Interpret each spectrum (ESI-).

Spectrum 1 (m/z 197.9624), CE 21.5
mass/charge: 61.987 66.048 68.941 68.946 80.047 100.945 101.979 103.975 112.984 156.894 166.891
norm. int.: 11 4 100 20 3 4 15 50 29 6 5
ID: Likely inorganic or metal-containing ion. Confidence 0.80. RT 1372 s.

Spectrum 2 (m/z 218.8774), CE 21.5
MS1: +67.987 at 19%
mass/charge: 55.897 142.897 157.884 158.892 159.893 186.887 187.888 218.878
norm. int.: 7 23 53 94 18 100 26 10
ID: Likely inorganic or metal-containing ion. Confidence 0.80. RT 1371 s.

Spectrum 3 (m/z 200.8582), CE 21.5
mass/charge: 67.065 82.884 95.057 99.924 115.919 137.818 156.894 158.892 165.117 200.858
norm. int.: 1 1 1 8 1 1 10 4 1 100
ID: Likely inorganic or metal-containing ion. Confidence 0.80. RT 1371 s.

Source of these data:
Organism: Solanum lycopersicum
Acquired on: Thermo Q Exactive Plus Orbitrap
Method: C30 reversed phase, negative mode
Strain: Moneymaker
Treatment: control (no waterlogging)
Extract: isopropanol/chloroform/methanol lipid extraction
Material: roots
Sample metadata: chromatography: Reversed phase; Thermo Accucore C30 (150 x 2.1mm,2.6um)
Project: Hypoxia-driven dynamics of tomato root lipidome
